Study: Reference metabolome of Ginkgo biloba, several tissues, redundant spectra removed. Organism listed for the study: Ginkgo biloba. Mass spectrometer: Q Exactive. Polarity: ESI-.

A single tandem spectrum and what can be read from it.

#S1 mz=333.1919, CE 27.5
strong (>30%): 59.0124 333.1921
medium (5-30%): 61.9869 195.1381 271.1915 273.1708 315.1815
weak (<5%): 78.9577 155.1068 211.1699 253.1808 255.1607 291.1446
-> Composition C16H29O7-; not identified further.
